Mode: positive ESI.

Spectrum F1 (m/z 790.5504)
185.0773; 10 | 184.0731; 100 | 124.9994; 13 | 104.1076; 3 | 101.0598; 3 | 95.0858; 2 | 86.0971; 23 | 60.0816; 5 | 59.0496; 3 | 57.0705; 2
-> Small ions: 86.0971 C5H12N+, 60.0816 C3H10N+.

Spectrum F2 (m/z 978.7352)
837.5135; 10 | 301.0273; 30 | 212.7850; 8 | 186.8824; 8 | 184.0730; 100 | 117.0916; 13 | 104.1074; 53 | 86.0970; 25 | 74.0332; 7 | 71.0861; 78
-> Small ions: 117.0916 C6H13O2+, 104.1074 C5H14NO+, 86.0970 C5H12N+, 71.0861 C5H11+. Possible markers: 104.1074 (choline).

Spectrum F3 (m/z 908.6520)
301.0441; 18 | 283.0168; 7 C15H8O4P+ | 184.0733; 100 C5H15NO4P+ | 159.1375; 7 C9H19O2+ | 124.9994; 15 C2H6O4P+ | 104.1076; 10 C5H14NO+ | 103.0754; 11 C5H11O2+ | 101.0597; 6 C5H9O2+ | 89.0600; 28 | 86.0973; 25 C5H12N+
-> Tentative composition C55H91NO7P+.

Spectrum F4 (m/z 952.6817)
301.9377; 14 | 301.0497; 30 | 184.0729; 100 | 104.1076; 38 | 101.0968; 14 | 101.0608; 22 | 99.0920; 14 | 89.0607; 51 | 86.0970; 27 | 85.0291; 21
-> Small ions: 104.1076 C5H14NO+, 101.0968 C6H13O+, 99.0920 C5H11N2+, 86.0970 C5H12N+, 85.0291 C4H5O2+. Possible markers: 104.1076 (choline).

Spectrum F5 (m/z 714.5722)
117.0913; 15 C6H13O2+ | 113.1331; 5 C8H17+ | 97.1019; 4 C7H13+ | 83.0858; 3 | 71.0859; 100 C5H11+ | 69.0703; 4 | 59.0496; 75 C3H7O+ | 57.0704; 70 C4H9+ | 57.0343; 8 C3H5O+ | 55.0548; 3
-> Ion C37H80NO11+, likely [M+NH4]+ of C37H76O11; structure open. Class: Organooxygen compounds.

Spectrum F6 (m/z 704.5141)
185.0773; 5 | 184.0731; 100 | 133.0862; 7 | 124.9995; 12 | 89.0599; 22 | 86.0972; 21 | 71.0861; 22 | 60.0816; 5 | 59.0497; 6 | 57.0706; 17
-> Small ions: 133.0862 C6H13O3+, 89.0599 C4H9O2+, 86.0972 C5H12N+, 71.0861 C5H11+, 59.0497 C3H7O+, 57.0706 C4H9+. Possible markers: 89.0599 (polyethylene glycol unit).

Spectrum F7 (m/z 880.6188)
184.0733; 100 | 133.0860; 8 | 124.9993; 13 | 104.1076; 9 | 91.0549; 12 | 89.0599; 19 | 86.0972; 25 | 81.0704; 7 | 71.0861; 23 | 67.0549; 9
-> Small ions: 133.0860 C6H13O3+, 104.1076 C5H14NO+, 91.0549 C7H7+, 89.0599 C4H9O2+, 86.0972 C5H12N+, 81.0704 C6H9+, 71.0861 C5H11+, 67.0549 C5H7+. Possible markers: 89.0599 (polyethylene glycol unit).

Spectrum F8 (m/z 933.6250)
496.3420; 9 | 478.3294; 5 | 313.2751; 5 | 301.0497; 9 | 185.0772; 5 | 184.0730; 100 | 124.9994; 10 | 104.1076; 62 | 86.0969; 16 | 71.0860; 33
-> Small ions: 104.1076 C5H14NO+, 86.0969 C5H12N+, 71.0860 C5H11+. Possible markers: 104.1076 (choline).

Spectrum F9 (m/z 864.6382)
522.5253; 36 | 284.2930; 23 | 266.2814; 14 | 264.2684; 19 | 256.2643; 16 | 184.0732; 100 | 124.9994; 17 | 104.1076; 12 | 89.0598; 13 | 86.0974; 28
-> Small ions: 104.1076 C5H14NO+, 89.0598 C4H9O2+.

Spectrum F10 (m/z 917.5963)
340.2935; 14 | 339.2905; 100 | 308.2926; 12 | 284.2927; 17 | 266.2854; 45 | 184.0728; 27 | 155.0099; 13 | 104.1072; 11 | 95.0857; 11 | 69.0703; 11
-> Small ions: 104.1072 C5H14NO+, 95.0857 C7H11+, 69.0703 C5H9+.

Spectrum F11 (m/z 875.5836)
438.3003; 12 | 420.2862; 13 C21H43NO5P+ | 364.2595; 10 | 284.2934; 41 | 267.2879; 11 | 266.2857; 100 C18H36N+ | 184.0730; 45 C5H15NO4P+ | 155.0107; 10 C3H8O5P+ | 86.0969; 10 C5H12N+ | 84.0817; 12 C5H10N+
-> Tentative composition C42H89N2O12P2+.

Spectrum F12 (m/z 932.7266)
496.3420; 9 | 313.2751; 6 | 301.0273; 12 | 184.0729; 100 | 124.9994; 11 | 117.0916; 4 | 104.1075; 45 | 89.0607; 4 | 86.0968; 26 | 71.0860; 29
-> Small ions: 104.1075 C5H14NO+, 86.0968 C5H12N+, 71.0860 C5H11+. Possible markers: 104.1075 (choline).

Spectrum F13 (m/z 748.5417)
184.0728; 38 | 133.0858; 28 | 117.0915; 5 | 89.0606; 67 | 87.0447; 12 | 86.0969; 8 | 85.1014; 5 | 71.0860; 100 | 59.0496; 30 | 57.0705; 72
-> Small ions: 117.0915 C6H13O2+, 87.0447 C4H7O2+, 86.0969 C5H12N+, 71.0860 C5H11+, 59.0496 C3H7O+, 57.0705 C4H9+.

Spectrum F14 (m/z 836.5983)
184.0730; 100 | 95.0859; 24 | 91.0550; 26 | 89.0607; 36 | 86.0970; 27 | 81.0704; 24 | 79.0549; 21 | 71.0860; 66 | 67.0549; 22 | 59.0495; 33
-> Small ions: 95.0859 C7H11+, 91.0550 C7H7+, 86.0970 C5H12N+, 81.0704 C6H9+, 79.0549 C6H7+, 71.0860 C5H11+, 67.0549 C5H7+, 59.0495 C3H7O+. Possible markers: 91.0550 (benzyl or tropylium).

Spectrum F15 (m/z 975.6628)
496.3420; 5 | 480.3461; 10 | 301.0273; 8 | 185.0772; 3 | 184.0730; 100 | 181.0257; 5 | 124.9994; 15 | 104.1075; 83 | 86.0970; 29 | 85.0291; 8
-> Small ions: 104.1075 C5H14NO+, 86.0970 C5H12N+, 85.0291 C4H5O2+. Possible markers: 104.1075 (choline).

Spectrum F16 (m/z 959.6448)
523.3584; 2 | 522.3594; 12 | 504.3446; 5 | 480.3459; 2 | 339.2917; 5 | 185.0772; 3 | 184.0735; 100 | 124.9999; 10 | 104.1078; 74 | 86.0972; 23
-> Small ions: 104.1078 C5H14NO+, 86.0972 C5H12N+. Possible markers: 104.1078 (choline).

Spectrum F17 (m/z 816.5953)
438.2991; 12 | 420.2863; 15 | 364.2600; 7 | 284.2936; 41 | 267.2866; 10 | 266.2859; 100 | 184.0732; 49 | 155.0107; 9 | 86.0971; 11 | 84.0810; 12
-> Small ions: 86.0971 C5H12N+, 84.0810 C5H10N+.

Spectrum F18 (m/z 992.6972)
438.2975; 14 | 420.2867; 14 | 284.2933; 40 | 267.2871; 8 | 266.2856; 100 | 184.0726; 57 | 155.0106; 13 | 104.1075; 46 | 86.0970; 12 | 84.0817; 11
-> Small ions: 104.1075 C5H14NO+, 86.0970 C5H12N+. Possible markers: 104.1075 (choline).

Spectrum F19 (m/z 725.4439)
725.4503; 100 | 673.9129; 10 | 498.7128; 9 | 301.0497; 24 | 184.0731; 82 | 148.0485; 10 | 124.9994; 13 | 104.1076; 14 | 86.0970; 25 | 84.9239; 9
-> Small ions: 104.1076 C5H14NO+, 86.0970 C5H12N+. Possible markers: 104.1076 (choline).

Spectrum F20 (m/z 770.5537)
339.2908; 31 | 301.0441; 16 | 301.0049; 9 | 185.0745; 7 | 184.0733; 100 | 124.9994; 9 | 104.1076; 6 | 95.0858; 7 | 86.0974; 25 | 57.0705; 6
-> Small ions: 104.1076 C5H14NO+, 95.0858 C7H11+, 57.0705 C4H9+.

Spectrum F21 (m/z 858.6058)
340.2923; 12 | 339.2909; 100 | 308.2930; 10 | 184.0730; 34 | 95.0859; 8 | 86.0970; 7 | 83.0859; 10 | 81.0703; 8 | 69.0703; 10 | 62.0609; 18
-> Small ions: 95.0859 C7H11+, 86.0970 C5H12N+, 83.0859 C6H11+, 81.0703 C6H9+, 69.0703 C5H9+, 62.0609 C2H8NO+.

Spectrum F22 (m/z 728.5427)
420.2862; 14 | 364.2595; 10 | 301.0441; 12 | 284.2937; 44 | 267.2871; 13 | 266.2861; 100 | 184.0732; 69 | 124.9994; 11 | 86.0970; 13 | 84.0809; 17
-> Small ions: 86.0970 C5H12N+, 84.0809 C5H10N+. Possible markers: 84.0809 (lysine or pipecolate immonium).

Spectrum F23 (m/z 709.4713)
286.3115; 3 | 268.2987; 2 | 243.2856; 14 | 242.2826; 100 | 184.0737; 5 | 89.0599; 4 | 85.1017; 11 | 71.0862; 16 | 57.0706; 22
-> Small ions: 85.1017 C6H13+, 71.0862 C5H11+, 57.0706 C4H9+.

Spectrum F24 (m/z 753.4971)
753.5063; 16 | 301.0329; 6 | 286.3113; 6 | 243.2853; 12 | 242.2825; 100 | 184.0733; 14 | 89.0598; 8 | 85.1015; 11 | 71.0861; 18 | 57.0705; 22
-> Small ions: 89.0598 C4H9O2+, 85.1015 C6H13+, 71.0861 C5H11+, 57.0705 C4H9+.

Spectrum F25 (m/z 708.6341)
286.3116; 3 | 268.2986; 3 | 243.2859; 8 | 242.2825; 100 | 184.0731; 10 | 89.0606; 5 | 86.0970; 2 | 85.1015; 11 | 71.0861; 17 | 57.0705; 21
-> Small ions: 85.1015 C6H13+, 71.0861 C5H11+, 57.0705 C4H9+.

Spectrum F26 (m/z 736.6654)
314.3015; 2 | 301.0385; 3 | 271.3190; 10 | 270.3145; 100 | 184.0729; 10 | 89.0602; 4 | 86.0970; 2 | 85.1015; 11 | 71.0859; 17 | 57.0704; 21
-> Small ions: 85.1015 C6H13+, 71.0859 C5H11+, 57.0704 C4H9+.

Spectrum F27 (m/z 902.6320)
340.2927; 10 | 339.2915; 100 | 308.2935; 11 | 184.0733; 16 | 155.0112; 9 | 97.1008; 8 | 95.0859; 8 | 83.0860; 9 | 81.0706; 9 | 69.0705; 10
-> Small ions: 97.1008 C7H13+, 95.0859 C7H11+, 83.0860 C6H11+, 81.0706 C6H9+, 69.0705 C5H9+.

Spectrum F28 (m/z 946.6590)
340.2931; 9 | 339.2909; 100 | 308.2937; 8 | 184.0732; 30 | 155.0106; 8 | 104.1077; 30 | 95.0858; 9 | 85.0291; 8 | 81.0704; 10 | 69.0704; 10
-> Small ions: 104.1077 C5H14NO+, 95.0858 C7H11+, 85.0291 C4H5O2+, 81.0704 C6H9+, 69.0704 C5H9+. Possible markers: 104.1077 (choline).

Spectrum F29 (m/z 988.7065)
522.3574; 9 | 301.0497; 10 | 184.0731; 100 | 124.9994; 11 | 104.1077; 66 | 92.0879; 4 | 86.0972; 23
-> Small ions: 104.1077 C5H14NO+, 86.0972 C5H12N+. Possible markers: 104.1077 (choline).

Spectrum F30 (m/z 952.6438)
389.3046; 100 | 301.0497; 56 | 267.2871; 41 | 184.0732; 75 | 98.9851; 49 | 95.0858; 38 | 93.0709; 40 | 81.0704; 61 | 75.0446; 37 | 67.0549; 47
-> Small ions: 95.0858 C7H11+, 81.0704 C6H9+, 75.0446 C3H7O2+, 67.0549 C5H7+.

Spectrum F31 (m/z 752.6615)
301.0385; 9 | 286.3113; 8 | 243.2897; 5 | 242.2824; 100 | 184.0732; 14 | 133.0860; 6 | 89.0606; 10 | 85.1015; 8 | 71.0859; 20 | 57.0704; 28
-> Small ions: 133.0860 C6H13O3+, 85.1015 C6H13+, 71.0859 C5H11+, 57.0704 C4H9+.

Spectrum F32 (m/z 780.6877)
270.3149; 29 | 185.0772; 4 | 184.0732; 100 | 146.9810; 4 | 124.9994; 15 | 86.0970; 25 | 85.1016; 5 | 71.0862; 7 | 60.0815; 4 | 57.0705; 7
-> Small ions: 86.0970 C5H12N+, 71.0862 C5H11+, 57.0705 C4H9+.

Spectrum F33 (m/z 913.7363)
477.2419; 2 | 404.3632; 6 | 403.3617; 40 | 341.2656; 6 | 301.0273; 5 | 193.8134; 2 | 184.0732; 4 C5H15NO4P+ | 147.1208; 3 | 85.0291; 100 C4H5O2+ | 71.0860; 3
-> Ion C52H102N2O8P+, likely [M+NH4]+ of C52H98NO8P; structure open.

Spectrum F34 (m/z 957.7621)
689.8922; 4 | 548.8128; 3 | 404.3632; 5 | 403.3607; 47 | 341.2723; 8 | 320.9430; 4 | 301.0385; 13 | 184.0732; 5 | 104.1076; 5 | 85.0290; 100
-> Small ions: 104.1076 C5H14NO+, 85.0290 C4H5O2+.

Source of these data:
Study organism: Rattus norvegicus
MS platform: Thermo Q Exactive HF-X Orbitrap
Sample: method: positive ion mode, reversed phase HSS T3; chromatography: Reversed phase; ACQUITY UPLC HSS T3 (100 x 2.1mm,1.8um); material: Rat H9C2 cell line
Data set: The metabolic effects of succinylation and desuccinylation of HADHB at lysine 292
